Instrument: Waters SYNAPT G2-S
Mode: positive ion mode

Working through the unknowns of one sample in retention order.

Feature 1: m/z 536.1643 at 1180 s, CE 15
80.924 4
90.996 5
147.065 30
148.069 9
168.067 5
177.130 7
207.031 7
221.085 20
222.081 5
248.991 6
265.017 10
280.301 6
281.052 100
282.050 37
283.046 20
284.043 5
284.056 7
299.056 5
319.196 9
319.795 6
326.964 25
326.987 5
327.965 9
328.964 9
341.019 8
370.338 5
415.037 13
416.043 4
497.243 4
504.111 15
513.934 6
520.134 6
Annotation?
Reads as siloxane background ion. Confidence 0.95.

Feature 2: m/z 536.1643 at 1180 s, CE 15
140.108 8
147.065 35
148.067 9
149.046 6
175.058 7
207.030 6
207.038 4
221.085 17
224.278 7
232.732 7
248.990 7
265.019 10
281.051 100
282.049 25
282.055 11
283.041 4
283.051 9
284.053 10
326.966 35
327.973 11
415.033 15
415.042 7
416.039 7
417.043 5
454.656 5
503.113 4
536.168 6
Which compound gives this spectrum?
Reads as siloxane background ion. Confidence 0.95.

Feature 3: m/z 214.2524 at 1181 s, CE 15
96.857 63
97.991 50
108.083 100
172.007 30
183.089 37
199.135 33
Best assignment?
Tentative composition C14H32N+. Some main peaks are unassigned, so the spectrum may be mixed.

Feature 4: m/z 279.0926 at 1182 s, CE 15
67.937 5
128.064 6
129.070 4
133.019 9
149.078 6
155.088 5
171.034 19
171.091 9
183.033 6
201.046 100 C12H10OP+ (loss of C6H6)
201.051 28
202.047 8
202.055 4
214.163 5
225.134 4
248.990 5
252.997 4
279.093 56 precursor
Which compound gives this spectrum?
Tentatively Triphenylphosphine oxide, O=P(c1ccccc1)(c1ccccc1)c1ccccc1 (C18H15OP, [M+H]+). Likely class: Benzene and substituted derivatives. This scan alone may not settle the call. Confidence 0.58.
Possible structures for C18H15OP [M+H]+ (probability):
- Triphenylphosphine oxide, O=P(c1ccccc1)(c1ccccc1)c1ccccc1 (0.58)
- not listed (0.42)

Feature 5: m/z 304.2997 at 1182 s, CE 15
58.066 3 C3H8N+
91.055 39 C7H7+
162.093 2
212.236 29 C14H30N+ (loss of C7H8)
212.240 24
213.241 14
228.173 2
263.087 2
265.866 3
270.067 2
304.301 100 precursor
Best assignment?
[M]+ of C21H38N; probably Benzododecinium, CCCCCCCCCCCC[N+](C)(C)Cc1ccccc1 or a near isomer. Likely class: Benzene and substituted derivatives. This scan alone may not settle the call. Confidence 0.88.
Possible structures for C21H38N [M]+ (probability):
- Benzododecinium, CCCCCCCCCCCC[N+](C)(C)Cc1ccccc1 (0.88)
- not listed (0.12)

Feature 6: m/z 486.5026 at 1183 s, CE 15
212.237 11 C14H30N+
226.252 3 C15H32N+
240.267 5 C16H34N+
240.273 5
241.273 8
389.973 3
394.443 68 C27H56N+ (loss of C7H8)
395.446 14
474.283 3
486.503 100 precursor
What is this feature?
Ion C34H64N+, likely [M]+ of C34H64N; structure open. Likely class: Benzene and substituted derivatives. Confidence 0.85.
Possible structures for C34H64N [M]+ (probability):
- benzyl-methyl-di(tridecyl)azanium, CCCCCCCCCCCCC[N+](C)(CCCCCCCCCCCCC)Cc1ccccc1 (0.20)
- CCCCCCCCCCCCCC[N+](C)(CCCCCCCCCCCC)Cc1ccccc1 (in silico) (0.15)
- not listed (0.65)

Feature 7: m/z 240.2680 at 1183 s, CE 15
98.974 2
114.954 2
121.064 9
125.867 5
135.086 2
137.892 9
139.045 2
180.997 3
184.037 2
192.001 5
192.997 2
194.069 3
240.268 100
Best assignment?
Tentative composition C16H34N+. Possibly formed in the source.

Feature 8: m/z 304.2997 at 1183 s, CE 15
91.054 35 C7H7+
212.237 66 C14H30N+ (loss of C7H8)
213.239 12
304.300 100 precursor
Best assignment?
[M]+ of C21H38N; a weak lead is Benzododecinium, CCCCCCCCCCCC[N+](C)(C)Cc1ccccc1 or something close to it. Confidence 0.63.
Possible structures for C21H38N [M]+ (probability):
- Benzododecinium, CCCCCCCCCCCC[N+](C)(C)Cc1ccccc1 (0.63)
- not listed (0.37)

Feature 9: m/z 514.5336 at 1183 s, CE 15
226.252 5 C15H32N+
240.268 20 C16H34N+
241.276 5
242.279 3
422.472 56 C29H60N+ (loss of C7H8)
423.471 9
423.479 4
514.534 100 precursor
What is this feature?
Tentative composition C36H68N+. Likely class: Benzene and substituted derivatives. Confidence 0.76.
Possible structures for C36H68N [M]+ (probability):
- benzyl-methyl-di(tetradecyl)azanium, CCCCCCCCCCCCCC[N+](C)(CCCCCCCCCCCCCC)Cc1ccccc1 (0.38)
- benzyl-didodecyl-(3-methylbutyl)azanium, CCCCCCCCCCCC[N+](CCCCCCCCCCCC)(CCC(C)C)Cc1ccccc1 (0.03)
- not listed (0.59)

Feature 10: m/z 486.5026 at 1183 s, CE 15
191.090 2
198.218 2
212.235 6 C14H30N+
212.241 2
240.262 3
240.270 6 C16H34N+
296.072 2
394.439 38 C27H56N+ (loss of C7H8)
395.435 4
395.445 12
486.502 100 precursor
Which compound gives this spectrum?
Tentative composition C34H64N+. Confidence 0.54.

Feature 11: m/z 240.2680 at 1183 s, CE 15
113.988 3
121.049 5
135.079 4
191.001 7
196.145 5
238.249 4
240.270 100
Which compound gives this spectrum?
Tentative composition C16H34N+. Possibly formed in the source.

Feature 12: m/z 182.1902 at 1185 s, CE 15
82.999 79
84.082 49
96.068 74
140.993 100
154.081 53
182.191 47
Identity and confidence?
Tentative composition C12H24N+. This scan alone may not settle the call. Some main peaks are unassigned, so the spectrum may be mixed.

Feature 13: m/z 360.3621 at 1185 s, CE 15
91.054 16 C7H7+
92.058 3
268.300 36 C18H38N+ (loss of C7H8)
269.303 3
360.362 100 precursor
Identity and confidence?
[M]+ of C25H46N; probably Cetalkonium, CCCCCCCCCCCCCCCC[N+](C)(C)Cc1ccccc1 or a near isomer. Confidence 0.80.
Possible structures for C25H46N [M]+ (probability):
- Cetalkonium, CCCCCCCCCCCCCCCC[N+](C)(C)Cc1ccccc1 (0.80)
- not listed (0.20)

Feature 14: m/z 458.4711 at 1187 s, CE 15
198.223 2
212.236 25 C14H30N+
233.236 2
278.705 3
287.002 2
305.343 3
366.408 51 C25H52N+ (loss of C7H8)
367.413 13
408.791 3
458.471 100 precursor
What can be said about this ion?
Ion C32H60N+, likely [M]+ of C32H60N; structure open. Likely class: Benzene and substituted derivatives. Confidence 0.74.
Possible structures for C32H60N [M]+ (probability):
- benzyl-didodecyl-methylazanium, CCCCCCCCCCCC[N+](C)(CCCCCCCCCCCC)Cc1ccccc1 (0.38)
- benzyl-dimethyl-tricosylazanium, CCCCCCCCCCCCCCCCCCCCCCC[N+](C)(C)Cc1ccccc1 (0.22)
- not listed (0.40)

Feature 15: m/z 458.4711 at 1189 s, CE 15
58.065 2 C3H8N+
91.056 3 C7H7+
198.225 2
203.208 3
212.237 22 C14H30N+
213.236 5
366.409 53 C25H52N+ (loss of C7H8)
367.412 20
412.424 4
458.473 100 precursor
What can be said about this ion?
[M]+ of C32H60N; probably benzyl-didodecyl-methylazanium, CCCCCCCCCCCC[N+](C)(CCCCCCCCCCCC)Cc1ccccc1 or a near isomer. Likely class: Benzene and substituted derivatives. Confidence 0.73.
Possible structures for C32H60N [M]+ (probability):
- benzyl-didodecyl-methylazanium, CCCCCCCCCCCC[N+](C)(CCCCCCCCCCCC)Cc1ccccc1 (0.73)
- not listed (0.27)
